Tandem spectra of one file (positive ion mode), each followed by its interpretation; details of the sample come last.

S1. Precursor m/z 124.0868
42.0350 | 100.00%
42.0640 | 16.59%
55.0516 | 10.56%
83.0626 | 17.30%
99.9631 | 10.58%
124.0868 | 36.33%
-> Best ion formula, uncertain: C6H10N3+. tR 3.7 min.

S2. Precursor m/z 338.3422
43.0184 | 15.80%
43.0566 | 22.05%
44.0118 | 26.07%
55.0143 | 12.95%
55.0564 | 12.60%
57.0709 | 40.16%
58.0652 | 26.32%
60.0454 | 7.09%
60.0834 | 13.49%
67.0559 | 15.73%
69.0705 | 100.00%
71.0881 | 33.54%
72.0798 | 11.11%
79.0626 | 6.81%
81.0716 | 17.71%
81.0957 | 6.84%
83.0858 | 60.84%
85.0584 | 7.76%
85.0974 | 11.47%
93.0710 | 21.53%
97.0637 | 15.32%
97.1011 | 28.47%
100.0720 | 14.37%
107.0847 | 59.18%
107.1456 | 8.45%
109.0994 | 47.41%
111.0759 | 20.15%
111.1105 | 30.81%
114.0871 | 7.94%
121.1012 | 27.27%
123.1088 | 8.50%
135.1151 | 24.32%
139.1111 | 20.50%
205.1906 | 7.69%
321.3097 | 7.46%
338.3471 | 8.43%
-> Main product ions: 83.0858 C6H11+, 69.0705 C5H9+. The ion is C22H44NO+. tR 3.7 min.

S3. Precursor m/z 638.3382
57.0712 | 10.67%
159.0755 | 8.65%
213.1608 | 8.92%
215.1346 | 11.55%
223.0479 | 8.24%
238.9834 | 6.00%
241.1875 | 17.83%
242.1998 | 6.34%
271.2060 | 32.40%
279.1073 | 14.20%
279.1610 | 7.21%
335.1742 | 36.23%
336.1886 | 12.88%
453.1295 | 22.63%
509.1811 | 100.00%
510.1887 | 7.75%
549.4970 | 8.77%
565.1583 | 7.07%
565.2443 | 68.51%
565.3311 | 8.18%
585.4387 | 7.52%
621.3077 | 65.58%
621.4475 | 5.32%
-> Neutral losses: NH3 to 621.3077. Fragments with one fitting formula: 159.0755 C6H11N2O3+. No confident formula. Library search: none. tR 3.8 min.

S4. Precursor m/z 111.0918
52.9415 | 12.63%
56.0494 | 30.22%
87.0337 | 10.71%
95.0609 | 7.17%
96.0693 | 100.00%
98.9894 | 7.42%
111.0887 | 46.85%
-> The ion is C6H11N2+. This scan alone may not settle the call. tR 4.0 min.

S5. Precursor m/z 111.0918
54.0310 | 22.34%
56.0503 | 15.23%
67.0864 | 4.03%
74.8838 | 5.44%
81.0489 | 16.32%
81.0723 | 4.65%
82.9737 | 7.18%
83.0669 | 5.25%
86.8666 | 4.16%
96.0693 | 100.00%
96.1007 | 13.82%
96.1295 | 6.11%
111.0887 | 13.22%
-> The ion is C6H11N2+. This scan alone may not settle the call. tR 4.1 min.

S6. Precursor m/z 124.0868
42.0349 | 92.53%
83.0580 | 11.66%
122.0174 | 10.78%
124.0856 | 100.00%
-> Best ion formula, uncertain: C6H10N3+. tR 4.1 min.

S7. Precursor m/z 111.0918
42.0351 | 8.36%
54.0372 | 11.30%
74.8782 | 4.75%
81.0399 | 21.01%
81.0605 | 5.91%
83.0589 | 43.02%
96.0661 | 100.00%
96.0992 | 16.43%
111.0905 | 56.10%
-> Neutral losses: C2H4 to 83.0589. The ion is C6H11N2+. This scan alone may not settle the call. Some main peaks are unassigned, so the spectrum may be mixed. tR 4.2 min.

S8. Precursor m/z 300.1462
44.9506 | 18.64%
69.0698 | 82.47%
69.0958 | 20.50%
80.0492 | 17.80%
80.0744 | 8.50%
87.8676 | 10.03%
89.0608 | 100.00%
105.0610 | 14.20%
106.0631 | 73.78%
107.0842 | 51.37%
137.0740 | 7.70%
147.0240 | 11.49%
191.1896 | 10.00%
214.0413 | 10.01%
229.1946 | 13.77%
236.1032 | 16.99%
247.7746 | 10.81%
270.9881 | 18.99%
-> Fragments with one fitting formula: 80.0492 C5H6N+, 69.0698 C5H9+. No confident formula. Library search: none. tR 4.3 min.

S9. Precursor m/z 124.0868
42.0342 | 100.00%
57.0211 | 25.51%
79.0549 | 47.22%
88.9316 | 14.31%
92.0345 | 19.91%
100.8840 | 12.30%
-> Ion C6H10N3+, likely [M+H]+ of C6H9N3; structure open. tR 4.3 min.

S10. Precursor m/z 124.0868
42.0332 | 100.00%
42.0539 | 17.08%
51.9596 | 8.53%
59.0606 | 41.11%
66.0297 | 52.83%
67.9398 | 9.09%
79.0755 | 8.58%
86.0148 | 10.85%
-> Fragments with one fitting formula: 42.0332 C2H4N+. No confident formula. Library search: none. tR 4.4 min.

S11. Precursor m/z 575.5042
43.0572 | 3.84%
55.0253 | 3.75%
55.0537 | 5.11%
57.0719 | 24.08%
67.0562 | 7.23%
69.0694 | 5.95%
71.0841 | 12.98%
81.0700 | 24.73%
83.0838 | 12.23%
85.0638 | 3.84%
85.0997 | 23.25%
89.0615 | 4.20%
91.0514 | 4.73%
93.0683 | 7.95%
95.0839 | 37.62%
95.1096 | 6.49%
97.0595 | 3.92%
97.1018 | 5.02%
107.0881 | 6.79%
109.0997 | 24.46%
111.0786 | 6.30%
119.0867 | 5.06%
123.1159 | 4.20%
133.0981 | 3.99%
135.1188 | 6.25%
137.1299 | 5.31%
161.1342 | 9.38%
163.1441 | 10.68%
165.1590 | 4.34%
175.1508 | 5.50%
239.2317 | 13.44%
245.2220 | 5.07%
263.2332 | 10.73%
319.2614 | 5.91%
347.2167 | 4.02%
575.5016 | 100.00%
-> Best ion formula, uncertain: C37H67O4+. This spectrum alone may not be enough to confirm it. tR 4.5 min.

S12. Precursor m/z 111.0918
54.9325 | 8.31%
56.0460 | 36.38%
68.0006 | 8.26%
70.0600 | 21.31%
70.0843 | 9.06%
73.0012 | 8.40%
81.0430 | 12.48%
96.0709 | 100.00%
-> The ion is C6H11N2+. This scan alone may not settle the call. Some main peaks are unassigned, so the spectrum may be mixed. tR 4.5 min.

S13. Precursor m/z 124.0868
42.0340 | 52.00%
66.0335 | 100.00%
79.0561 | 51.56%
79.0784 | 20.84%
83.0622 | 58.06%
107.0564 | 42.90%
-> Best ion formula, uncertain: C6H10N3+. This scan alone may not settle the call. tR 4.6 min.

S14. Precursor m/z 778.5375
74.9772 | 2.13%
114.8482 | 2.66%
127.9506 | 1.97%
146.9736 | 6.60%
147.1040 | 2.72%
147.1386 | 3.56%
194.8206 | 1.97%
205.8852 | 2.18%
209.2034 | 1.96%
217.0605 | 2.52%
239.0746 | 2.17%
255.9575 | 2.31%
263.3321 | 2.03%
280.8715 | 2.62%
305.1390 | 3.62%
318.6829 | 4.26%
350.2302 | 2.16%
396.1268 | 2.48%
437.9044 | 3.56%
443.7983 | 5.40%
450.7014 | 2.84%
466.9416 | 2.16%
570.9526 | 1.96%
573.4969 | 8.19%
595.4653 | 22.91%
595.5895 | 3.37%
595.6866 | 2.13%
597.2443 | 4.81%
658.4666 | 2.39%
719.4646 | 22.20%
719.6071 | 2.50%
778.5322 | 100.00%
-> Main product ions: 305.1390 C17H21O5+, 147.1386 C8H19O2+. Probably PC 34:3, C42H78NO8P, as [M+Na]+. tR 4.6 min.

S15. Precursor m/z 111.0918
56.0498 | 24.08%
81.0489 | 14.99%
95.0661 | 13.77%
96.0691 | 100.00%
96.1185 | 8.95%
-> The ion is C6H11N2+. This scan alone may not settle the call. tR 4.7 min.

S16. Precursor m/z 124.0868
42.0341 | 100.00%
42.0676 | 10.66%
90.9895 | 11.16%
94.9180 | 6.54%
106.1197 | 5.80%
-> Ion C6H10N3+, likely [M+H]+ of C6H9N3; structure open. tR 4.7 min.
Possible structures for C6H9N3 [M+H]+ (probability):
  0.33 benzene-1,3,5-triamine, Nc1cc(N)cc(N)c1
  0.04 benzene-1,2,4-triamine, Nc1ccc(N)c(N)c1
  0.04 3,3'-Iminobispropanenitrile, N#CCCNCCC#N
  0.59 not listed

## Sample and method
Species: Arabidopsis thaliana
Method: Q-TOF positive MS/MS
Genotype: transgenic line 133 (introduced gene)
Project: Metabolomics Workbench ST000320 - GNPS - Single treatment gene impact on Arabidopsis metabolites
Accession: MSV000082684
